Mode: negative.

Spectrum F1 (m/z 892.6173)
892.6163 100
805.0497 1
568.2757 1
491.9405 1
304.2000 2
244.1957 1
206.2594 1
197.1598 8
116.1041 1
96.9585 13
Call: A weak lead: SHexCer 41:1;O3, C47H91NO12S, [M-H]-. Estimated probability 0.55. RT = 5.6 min Collision energy 30.
Fragment ions: 96.9585 HO4S-; 568.2757 C25H46NO11S-; 892.6163 C47H90NO12S- precursor

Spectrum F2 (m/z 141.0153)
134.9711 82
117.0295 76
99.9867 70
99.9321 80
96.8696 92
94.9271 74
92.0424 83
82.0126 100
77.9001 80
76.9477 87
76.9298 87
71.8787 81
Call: Reads as inorganic or metal-containing ion. Estimated probability 0.65. RT = 5.6 min Collision energy 30.

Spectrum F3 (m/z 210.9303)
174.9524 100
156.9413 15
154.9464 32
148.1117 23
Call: Reads as inorganic or metal-containing ion. Estimated probability 0.80. RT = 5.6 min Collision energy 30.

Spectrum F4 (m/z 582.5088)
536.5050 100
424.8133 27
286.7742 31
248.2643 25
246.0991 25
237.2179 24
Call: Tentative composition C35H68NO5-. Some main peaks are unassigned, so the spectrum may be mixed. RT = 5.7 min Collision energy 30.

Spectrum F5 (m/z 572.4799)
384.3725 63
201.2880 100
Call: Tentative composition C34H67ClNO3-. This ion alone may not settle the call. Some main peaks are unassigned, so the spectrum may be mixed. RT = 5.7 min Collision energy 30.

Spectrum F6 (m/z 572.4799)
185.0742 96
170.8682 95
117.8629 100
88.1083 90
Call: Tentative composition C34H67ClNO3-. This ion alone may not settle the call. Some main peaks are unassigned, so the spectrum may be mixed. RT = 5.7 min Collision energy 30.

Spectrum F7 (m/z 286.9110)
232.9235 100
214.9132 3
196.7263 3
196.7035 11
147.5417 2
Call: Reads as inorganic or metal-containing ion. A better scan would help confirm this. Estimated probability 0.78. RT = 5.8 min Collision energy 30.

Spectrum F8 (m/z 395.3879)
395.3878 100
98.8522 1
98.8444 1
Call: Tentative composition C26H51O2-. A better scan would help confirm this. RT = 5.9 min Collision energy 30.

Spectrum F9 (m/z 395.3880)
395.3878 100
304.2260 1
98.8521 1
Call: Tentative composition C26H51O2-. RT = 5.9 min Collision energy 30.

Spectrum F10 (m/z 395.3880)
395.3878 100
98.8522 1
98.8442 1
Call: Tentative composition C26H51O2-. A better scan would help confirm this. RT = 5.9 min Collision energy 30.

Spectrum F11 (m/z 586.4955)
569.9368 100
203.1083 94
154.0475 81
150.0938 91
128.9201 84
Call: Ion formula C35H69ClNO3-; adduct and structure open. This ion alone may not settle the call. Some main peaks are unassigned, so the spectrum may be mixed. RT = 6.0 min Collision energy 30.

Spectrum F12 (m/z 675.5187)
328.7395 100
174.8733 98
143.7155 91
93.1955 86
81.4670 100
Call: Ion formula C41H71O7-; adduct and structure open. A better scan would help confirm this. Some main peaks are unassigned, so the spectrum may be mixed. RT = 6.0 min Collision energy 30.

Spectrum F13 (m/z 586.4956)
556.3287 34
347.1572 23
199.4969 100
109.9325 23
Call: Ion formula C35H69ClNO3-; adduct and structure open. This ion alone may not settle the call. Some main peaks are unassigned, so the spectrum may be mixed. RT = 6.0 min Collision energy 30.

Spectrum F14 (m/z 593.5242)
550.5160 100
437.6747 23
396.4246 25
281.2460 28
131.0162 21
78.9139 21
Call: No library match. Ranked ion formulas (unconfirmed): C36H69N2O4-, score 0.19. Losses from the precursor: HNCO to 550.5160. RT = 6.0 min Collision energy 30.

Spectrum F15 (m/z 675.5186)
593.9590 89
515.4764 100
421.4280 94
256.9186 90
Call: Ion formula C41H71O7-; adduct and structure open. A better scan would help confirm this. RT = 6.0 min Collision energy 30.

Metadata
Organism or sample type: Homo sapiens
Mass spectrometer: Thermo Q Exactive Plus Orbitrap
Material: jejunum lumen supernatant
Time: time point 8
Method: CSH, negative mode
Run details: factor: Time point 8
Title: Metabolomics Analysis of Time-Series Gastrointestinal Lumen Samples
